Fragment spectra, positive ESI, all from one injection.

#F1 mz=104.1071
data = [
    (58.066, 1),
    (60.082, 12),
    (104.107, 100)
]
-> Tentative composition C5H14NO+. tR 9.2 min. CE 35.
Assigned peaks: 58.066 C3H8N+ loss of C2H6O; 60.082 C3H10N+ loss of C2H4O; 104.107 C5H14NO+ (precursor)

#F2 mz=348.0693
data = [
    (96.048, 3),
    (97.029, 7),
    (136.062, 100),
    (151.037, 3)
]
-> Likely formula C10H14N5O7P ([M+H]+, ion C10H15N5O7P+). tR 9.8 min. CE 35.
Assigned peaks: 97.029 C5H5O2+
Chance of each structure for C10H14N5O7P [M+H]+: 44% adenosine 5'-monophosphate, Nc1ncnc2c1ncn2C1OC(COP(=O)(O)O)C(O)C1O; 9% 2'-Adenylic acid, Nc1ncnc2c1ncn2C1OC(CO)C(O)C1OP(=O)(O)O; 4% Alpha-adenosine monophosphate, Nc1ncnc2ncn(C3OC(COP(=O)(O)O)C(O)C3O)c12; 43% other

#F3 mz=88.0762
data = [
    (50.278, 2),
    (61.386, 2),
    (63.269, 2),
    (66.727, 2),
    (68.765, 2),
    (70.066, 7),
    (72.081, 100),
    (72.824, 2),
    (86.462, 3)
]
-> Composition C4H10NO+; not identified further. tR 9.4 min. CE 35.

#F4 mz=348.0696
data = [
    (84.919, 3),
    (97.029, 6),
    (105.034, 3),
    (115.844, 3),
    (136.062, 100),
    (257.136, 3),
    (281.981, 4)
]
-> Likely adenosine 5'-monophosphate, Nc1ncnc2c1ncn2C1OC(COP(=O)(O)O)C(O)C1O (C10H14N5O7P, [M+H]+). Likely class: Purine nucleotides. tR 8.9 min. CE 35.
Assigned peaks: 97.029 C5H5O2+
Chance of each structure for C10H14N5O7P [M+H]+: 79% adenosine 5'-monophosphate, Nc1ncnc2c1ncn2C1OC(COP(=O)(O)O)C(O)C1O; 3% 3'-AMP, Nc1ncnc2c1ncn2C1OC(CO)C(OP(=O)(O)O)C1O; 18% other

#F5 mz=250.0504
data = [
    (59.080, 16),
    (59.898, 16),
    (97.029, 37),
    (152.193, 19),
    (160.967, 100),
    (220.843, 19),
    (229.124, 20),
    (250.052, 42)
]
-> Tentative composition C7H17KNO4S+. This ion alone may not settle the call. tR 9.0 min. CE 35.
Assigned peaks: 97.029 C5H5O2+; 160.967 C3H6KO3S+ loss of C4H11NO; 250.052 C7H17KNO4S+ (precursor)

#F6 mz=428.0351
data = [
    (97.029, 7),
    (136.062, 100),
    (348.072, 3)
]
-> Tentatively Adenosine 5'-diphosphate, Nc1ncnc2c1ncn2C1OC(COP(=O)(O)OP(=O)(O)O)C(O)C1O (C10H15N5O10P2, [M+H]+). Likely class: Purine nucleotides. tR 9.1 min. CE 35.
Assigned peaks: 97.029 C5H5O2+
Chance of each structure for C10H15N5O10P2 [M+H]+: 69% Adenosine 5'-diphosphate, Nc1ncnc2c1ncn2C1OC(COP(=O)(O)OP(=O)(O)O)C(O)C1O; 5% Adenosine 3',5'-diphosphate, Nc1ncnc2c1ncn2C1OC(COP(=O)(O)O)C(OP(=O)(O)O)C1O; 26% other

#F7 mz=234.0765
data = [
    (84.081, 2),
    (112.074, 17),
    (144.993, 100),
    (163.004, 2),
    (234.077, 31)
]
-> Likely formula C7H17NO4S ([M+Na]+, ion C7H17NNaO4S+). Likely class: Organic sulfonic acids and derivatives. tR 8.9 min. CE 35.
Assigned peaks: 112.074 C4H11NNaO+; 144.993 C3H6NaO3S+ loss of C4H11NO; 234.077 C7H17NNaO4S+ (precursor)
Chance of each structure for C7H17NO4S [M+Na]+: 33% C[N+](C)(CCO)CCCS(=O)(=O)[O-]; 67% other

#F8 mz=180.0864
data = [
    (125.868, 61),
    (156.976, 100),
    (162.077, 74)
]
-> Tentative composition C6H14NO5+. tR 9.4 min. CE 35.

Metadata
Organism or sample type: Homo sapiens
Acquired on: Thermo Q Exactive Orbitrap
Material: primary NK cells from blood
Time: day 3
Treatment: IL-2 and IL-15 stimulation
Project: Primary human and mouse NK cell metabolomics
